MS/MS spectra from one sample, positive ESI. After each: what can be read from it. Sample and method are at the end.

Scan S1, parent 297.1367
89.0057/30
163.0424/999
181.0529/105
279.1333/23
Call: Tentative formulas, best first: C12H25O6S+, score 0.85. Top candidate: [M+H]+ of C12H24O6S. If C12H25O6S+: fragments: 181.0529 C6H13O4S+, 163.0424 C6H11O3S+. tR 161 s.

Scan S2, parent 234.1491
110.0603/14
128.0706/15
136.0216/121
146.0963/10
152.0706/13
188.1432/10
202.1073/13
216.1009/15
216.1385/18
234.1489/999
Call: Tentative composition C14H20NO2+. tR 162 s.

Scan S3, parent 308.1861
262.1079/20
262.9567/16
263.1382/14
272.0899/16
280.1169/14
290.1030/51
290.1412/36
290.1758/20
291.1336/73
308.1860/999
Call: Tentative composition C17H26NO4+. A better scan would help confirm this. tR 165 s.

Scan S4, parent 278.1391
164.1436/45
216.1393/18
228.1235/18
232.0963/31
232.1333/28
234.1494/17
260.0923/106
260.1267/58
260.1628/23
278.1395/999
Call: Composition C15H20NO4+; not identified further. tR 136 s.
Fragment ions: 164.1436 C11H18N+ | 216.1393 C14H18NO+ | 228.1235 C11H18NO4+ | 232.0963 C13H14NO3+ | 232.1333 C14H18NO2+ | 234.1494 C14H20NO2+ | 278.1395 C15H20NO4+ precursor

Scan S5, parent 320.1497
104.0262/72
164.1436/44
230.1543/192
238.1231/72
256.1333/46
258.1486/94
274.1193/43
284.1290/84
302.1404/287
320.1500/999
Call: Ion C17H22NO5+, likely [M+H]+ of C17H21NO5; structure open. tR 138 s.
Fragment ions: 104.0262 C7H4O+• | 164.1436 C11H18N+ | 230.1543 C15H20NO+ | 238.1231 C16H16NO+ | 256.1333 C16H18NO2+ | 258.1486 C16H20NO2+ | 274.1193 C16H18O4+• | 284.1290 C17H18NO3+ | 320.1500 C17H22NO5+ precursor

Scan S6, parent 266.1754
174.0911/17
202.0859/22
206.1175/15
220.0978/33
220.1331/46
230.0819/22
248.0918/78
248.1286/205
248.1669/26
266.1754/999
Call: Composition C15H24NO3+; not identified further. tR 163 s.

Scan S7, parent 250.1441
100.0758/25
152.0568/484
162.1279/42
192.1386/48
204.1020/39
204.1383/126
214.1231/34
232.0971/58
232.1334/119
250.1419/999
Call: Losses from the precursor: H2O to 232.1334, CH2O2 to 204.1383. Small ions: 162.1279 C11H16N+, 100.0758 C5H10NO+. tR 162 s.

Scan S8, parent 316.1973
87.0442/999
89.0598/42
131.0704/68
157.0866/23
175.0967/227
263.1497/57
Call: Tentative composition C12H30NO8+. tR 160 s.
Fragment ions: 87.0442 C4H7O2+ | 89.0598 C4H9O2+ | 131.0704 C6H11O3+ | 263.1497 C12H23O6+

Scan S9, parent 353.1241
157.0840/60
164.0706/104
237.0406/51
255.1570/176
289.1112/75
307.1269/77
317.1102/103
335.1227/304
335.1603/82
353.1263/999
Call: Tentative composition C12H26NaO8S+. tR 168 s.

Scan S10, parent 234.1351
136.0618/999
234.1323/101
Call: Ion C11H16N5O+, likely [M+H]+ of C11H15N5O; structure open. A better scan would help confirm this. tR 177 s.
Fragment ions: 136.0618 C5H6N5+ | 234.1323 C11H16N5O+ precursor
Candidates for C11H15N5O [M+H]+, with the chance of each: [(1R,3S)-3-(6-aminopurin-9-yl)cyclopentyl]methanol, Nc1ncnc2c1ncn2C1CCC(CO)C1, p=0.22 | something else, p=0.78

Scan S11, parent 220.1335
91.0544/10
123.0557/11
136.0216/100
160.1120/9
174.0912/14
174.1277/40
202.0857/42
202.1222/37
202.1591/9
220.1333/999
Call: Ion C13H18NO2+, likely [M+H]+ of C13H17NO2; structure open. tR 143 s.

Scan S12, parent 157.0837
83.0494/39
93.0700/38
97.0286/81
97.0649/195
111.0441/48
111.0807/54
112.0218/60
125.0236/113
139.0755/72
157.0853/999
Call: Small ions: 111.0441 C6H7O2+, 97.0286 C5H5O2+, 83.0494 C5H7O+. tR 140 s.

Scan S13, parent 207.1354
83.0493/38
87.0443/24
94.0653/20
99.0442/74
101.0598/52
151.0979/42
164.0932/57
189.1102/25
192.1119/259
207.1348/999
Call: Small ions: 164.0932 C7H10N5+, 151.0979 C7H11N4+, 101.0598 C5H9O2+, 99.0442 C5H7O2+, 87.0443 C4H7O2+, 83.0493 C5H7O+. tR 165 s.

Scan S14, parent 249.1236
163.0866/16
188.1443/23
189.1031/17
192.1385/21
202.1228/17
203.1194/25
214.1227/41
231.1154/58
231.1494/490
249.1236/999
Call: Tentative composition C13H17N2O3+. A better scan would help confirm this. tR 154 s.

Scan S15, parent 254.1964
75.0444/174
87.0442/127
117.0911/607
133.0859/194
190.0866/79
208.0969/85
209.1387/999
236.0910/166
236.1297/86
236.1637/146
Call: Ion C11H28NO5+, likely [M+NH4]+ of C11H24O5; structure open. tR 147 s.
Fragment ions: 75.0444 C3H7O2+ | 87.0442 C4H7O2+ | 117.0911 C6H13O2+ | 133.0859 C6H13O3+ | 209.1387 C9H21O5+

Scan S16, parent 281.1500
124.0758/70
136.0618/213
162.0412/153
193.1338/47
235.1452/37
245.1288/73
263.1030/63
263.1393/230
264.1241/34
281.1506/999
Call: Tentative composition C14H21N2O4+. tR 149 s.
Fragment ions: 124.0758 C7H10NO+ | 193.1338 C11H17N2O+ | 245.1288 C14H17N2O2+ | 263.1393 C14H19N2O3+ | 264.1241 C14H18NO4+ | 281.1506 C14H21N2O4+ precursor

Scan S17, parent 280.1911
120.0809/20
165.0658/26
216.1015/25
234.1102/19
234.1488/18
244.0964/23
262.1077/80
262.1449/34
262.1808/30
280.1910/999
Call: Tentative composition C16H26NO3+. A better scan would help confirm this. tR 164 s.

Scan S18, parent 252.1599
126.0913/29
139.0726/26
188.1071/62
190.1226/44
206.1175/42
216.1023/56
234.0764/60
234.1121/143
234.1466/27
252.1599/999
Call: Tentative composition C14H22NO3+. tR 167 s.

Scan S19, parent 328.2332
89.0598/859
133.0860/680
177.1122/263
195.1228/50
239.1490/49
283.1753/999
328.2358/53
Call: [M+NH4]+ of C14H30O7; best candidate, uncertain: CCOCCOCCOCCOCCOCCOCCO. Likely class: Organooxygen compounds. tR 177 s.
Fragment ions: 89.0598 C4H9O2+ | 133.0860 C6H13O3+ | 177.1122 C8H17O4+ | 195.1228 C8H19O5+ | 239.1490 C10H23O6+ | 283.1753 C12H27O7+ | 328.2358 C14H34NO7+ precursor
Candidates for C14H30O7 [M+NH4]+, with the chance of each: CCOCCOCCOCCOCCOCCOCCO, p=0.63 | something else, p=0.37

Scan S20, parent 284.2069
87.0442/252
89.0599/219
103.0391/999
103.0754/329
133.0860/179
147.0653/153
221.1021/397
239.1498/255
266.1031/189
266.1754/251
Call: Ion C12H30NO6+, likely [M+NH4]+ of C12H26O6; structure open. tR 154 s.
Fragment ions: 87.0442 C4H7O2+ | 89.0599 C4H9O2+ | 103.0391 C4H7O3+ | 103.0754 C5H11O2+ | 133.0860 C6H13O3+ | 147.0653 C6H11O4+ | 239.1498 C10H23O6+

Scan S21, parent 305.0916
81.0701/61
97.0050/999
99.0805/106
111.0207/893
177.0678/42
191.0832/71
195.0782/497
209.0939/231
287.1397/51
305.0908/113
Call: Tentative composition C9H23O7P2+. Likely class: Organic phosphonic acids and derivatives. tR 153 s.
Fragment ions: 81.0701 C6H9+ | 97.0050 CH6O3P+ | 99.0805 C6H11O+ | 111.0207 C2H8O3P+ | 177.0678 C7H14O3P+ | 191.0832 C8H16O3P+ | 195.0782 C7H16O4P+ | 209.0939 C8H18O4P+ | 305.0908 C9H23O7P2+ precursor

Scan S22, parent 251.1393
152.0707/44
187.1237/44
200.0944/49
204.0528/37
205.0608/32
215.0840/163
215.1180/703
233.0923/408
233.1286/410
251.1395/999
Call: Tentative composition C13H19N2O3+. tR 179 s.
Fragment ions: 152.0707 C8H10NO2+ | 187.1237 C12H15N2+ | 215.1180 C13H15N2O+ | 233.1286 C13H17N2O2+ | 251.1395 C13H19N2O3+ precursor
Candidates for C13H18N2O3 [M+H]+, with the chance of each: Cladosin C (major tautomer), CC(C)=C1NC(=O)C(C(=N)C=CCC(C)O)=C1O, p=0.26 | something else, p=0.74

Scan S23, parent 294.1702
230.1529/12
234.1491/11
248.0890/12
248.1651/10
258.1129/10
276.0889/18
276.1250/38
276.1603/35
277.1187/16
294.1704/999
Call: Tentative composition C16H24NO4+. tR 151 s.
Fragment ions: 234.1491 C14H20NO2+ | 248.1651 C15H22NO2+ | 276.1603 C16H22NO3+ | 294.1704 C16H24NO4+ precursor

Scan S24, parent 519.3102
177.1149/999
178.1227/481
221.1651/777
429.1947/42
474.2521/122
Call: Losses from the precursor: C2H7N to 474.2521. Tentative formulas, best first: C25H47N2O7S+, score 0.16. tR 172 s.

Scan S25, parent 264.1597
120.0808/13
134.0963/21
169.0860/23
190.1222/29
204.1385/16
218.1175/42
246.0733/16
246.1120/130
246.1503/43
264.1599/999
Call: Composition C15H22NO3+; not identified further. tR 158 s.

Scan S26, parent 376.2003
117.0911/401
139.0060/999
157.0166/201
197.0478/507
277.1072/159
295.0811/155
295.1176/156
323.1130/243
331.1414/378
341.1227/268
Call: Ion C14H34NO8S+, likely [M+NH4]+ of C14H30O8S; structure open. tR 179 s.
Fragment ions: 117.0911 C6H13O2+ | 139.0060 C3H7O4S+ | 157.0166 C3H9O5S+ | 197.0478 C6H13O5S+ | 331.1414 C12H27O8S+

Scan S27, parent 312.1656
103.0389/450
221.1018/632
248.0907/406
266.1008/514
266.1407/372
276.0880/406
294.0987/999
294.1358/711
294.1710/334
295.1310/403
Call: Tentative composition C12H26NO8+. Another ion of the same compound would help confirm this. tR 157 s.

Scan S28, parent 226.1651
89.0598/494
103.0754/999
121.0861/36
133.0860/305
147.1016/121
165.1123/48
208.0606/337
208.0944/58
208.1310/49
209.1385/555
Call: [M+NH4]+ of C9H20O5, probably COCCOCCOCCOCCO. Likely class: Organooxygen compounds. tR 171 s.
Fragment ions: 89.0598 C4H9O2+ | 103.0754 C5H11O2+ from *CCOCCOC | 133.0860 C6H13O3+ | 147.1016 C7H15O3+ from *CCOCCOCCOC | 165.1123 C7H17O4+ | 209.1385 C9H21O5+
Candidates for C9H20O5 [M+NH4]+, with the chance of each: COCCOCCOCCOCCO, p=0.71 | something else, p=0.29

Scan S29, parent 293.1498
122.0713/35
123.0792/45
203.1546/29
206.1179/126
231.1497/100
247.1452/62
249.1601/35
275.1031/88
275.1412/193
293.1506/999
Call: Composition C15H21N2O4+; not identified further. tR 177 s.

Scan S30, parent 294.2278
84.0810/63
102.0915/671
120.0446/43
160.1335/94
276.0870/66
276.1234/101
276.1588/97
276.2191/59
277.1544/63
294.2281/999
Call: Tentative composition C14H32NO5+. tR 177 s.
Fragment ions: 84.0810 C5H10N+ | 102.0915 C5H12NO+ | 160.1335 C8H18NO2+ | 294.2281 C14H32NO5+ precursor

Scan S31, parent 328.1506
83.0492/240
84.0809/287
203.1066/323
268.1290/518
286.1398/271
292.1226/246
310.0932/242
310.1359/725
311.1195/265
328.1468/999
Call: Losses from the precursor: C2H2O to 286.1398, C2H4O2 to 268.1290. Small ions: 84.0809 C5H10N+, 83.0492 C5H7O+. Commonly read as 84.0809 (lysine or pipecolate immonium), though other structures fit. tR 155 s.

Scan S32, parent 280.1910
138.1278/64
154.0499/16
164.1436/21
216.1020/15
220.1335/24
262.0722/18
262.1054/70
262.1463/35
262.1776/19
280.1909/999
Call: Tentative composition C16H26NO3+. tR 138 s.

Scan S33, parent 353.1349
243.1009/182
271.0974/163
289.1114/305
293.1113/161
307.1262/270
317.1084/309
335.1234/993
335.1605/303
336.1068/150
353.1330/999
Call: Tentative composition C16H21N2O7+. tR 164 s.

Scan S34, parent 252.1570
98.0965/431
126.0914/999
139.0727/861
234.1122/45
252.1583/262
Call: Tentative composition C12H23NNaO3+. Another ion of the same compound would help confirm this. tR 158 s.
Fragment ions: 98.0965 C6H12N+ | 126.0914 C7H12NO+ | 139.0727 C6H12NaO2+ | 252.1583 C12H23NNaO3+ precursor

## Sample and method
Source given for the study: environmental samples
Mass spectrometer: Q Exactive
Preparation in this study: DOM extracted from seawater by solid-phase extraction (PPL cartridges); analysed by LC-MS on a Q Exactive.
Extract: solid-phase extraction (PPL)
Method: Q Exactive LC-MS
Setting: coral reef
Material: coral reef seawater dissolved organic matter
Dataset: DOM - Curacao Coral Reef
